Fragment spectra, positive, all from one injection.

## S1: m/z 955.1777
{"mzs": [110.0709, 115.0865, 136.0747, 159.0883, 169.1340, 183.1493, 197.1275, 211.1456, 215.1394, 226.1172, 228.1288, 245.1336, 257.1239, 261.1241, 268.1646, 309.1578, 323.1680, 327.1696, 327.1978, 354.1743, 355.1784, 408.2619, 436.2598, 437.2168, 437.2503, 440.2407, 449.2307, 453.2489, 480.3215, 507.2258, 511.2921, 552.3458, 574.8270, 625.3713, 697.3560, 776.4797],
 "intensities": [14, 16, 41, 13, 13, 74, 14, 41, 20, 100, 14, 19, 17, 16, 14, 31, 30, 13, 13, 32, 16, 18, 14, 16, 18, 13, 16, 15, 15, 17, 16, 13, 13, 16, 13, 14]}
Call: Low-mass fragments fit 115.0865 C5H11N2O+, 110.0709 C5H8N3+. Elutes at 5.1 min.

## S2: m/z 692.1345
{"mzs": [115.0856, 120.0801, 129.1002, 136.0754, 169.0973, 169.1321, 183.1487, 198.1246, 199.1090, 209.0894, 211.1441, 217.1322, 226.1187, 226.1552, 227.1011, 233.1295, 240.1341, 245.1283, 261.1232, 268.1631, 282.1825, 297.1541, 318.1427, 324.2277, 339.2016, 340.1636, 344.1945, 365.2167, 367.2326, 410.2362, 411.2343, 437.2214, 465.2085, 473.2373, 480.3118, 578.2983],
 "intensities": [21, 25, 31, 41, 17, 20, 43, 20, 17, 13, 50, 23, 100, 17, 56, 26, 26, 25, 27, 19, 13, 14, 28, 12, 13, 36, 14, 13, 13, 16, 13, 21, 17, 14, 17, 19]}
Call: Low-mass fragments fit 136.0754 C8H10NO+, 120.0801 C8H10N+, 115.0856 C5H11N2O+. Commonly read as 136.0754 (tyrosine immonium), 120.0801 (phenylalanine immonium), though other structures fit. Elutes at 4.7 min.

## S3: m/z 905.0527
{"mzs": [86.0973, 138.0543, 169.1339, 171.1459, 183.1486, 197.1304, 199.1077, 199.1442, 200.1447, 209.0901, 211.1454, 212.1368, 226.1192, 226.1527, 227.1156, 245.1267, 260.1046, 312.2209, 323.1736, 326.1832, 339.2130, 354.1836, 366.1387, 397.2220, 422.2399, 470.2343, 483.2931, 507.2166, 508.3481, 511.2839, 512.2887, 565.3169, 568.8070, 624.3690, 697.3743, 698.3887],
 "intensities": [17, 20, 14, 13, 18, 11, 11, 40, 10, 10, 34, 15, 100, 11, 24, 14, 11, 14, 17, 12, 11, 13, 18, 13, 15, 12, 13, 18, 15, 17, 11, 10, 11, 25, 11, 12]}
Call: Low-mass fragments fit 169.1339 C9H17N2O+. Elutes at 4.9 min.

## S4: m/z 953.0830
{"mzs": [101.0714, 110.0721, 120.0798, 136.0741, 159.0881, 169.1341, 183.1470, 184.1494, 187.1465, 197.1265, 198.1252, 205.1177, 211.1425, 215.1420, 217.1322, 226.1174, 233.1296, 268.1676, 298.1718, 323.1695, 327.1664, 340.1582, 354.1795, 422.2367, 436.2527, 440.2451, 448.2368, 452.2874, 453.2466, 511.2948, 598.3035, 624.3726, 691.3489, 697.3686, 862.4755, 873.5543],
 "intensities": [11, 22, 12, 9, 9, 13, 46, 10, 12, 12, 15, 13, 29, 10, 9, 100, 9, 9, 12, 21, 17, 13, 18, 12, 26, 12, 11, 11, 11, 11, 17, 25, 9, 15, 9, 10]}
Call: Low-mass fragments fit 120.0798 C8H10N+, 101.0714 C4H9N2O+. Elutes at 5.0 min.

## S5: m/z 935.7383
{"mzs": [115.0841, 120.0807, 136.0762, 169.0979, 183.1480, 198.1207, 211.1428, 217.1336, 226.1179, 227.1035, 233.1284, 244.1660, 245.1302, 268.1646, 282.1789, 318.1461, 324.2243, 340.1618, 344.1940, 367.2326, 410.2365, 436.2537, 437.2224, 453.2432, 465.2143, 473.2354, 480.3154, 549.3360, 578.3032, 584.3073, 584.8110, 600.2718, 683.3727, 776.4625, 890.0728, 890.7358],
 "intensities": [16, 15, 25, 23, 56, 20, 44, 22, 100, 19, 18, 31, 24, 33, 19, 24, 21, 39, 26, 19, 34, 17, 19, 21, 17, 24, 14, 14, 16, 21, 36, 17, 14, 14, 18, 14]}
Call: Low-mass fragments fit 136.0762 C8H10NO+, 120.0807 C8H10N+. Commonly read as 136.0762 (tyrosine immonium), though other structures fit. Elutes at 4.9 min.

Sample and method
Organism or sample type: Homo sapiens
Acquired on: maXis
Clinical group: healthy
Material: breast milk
Method: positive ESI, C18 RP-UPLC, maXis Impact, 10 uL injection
Extract: methanol-water (4:1)
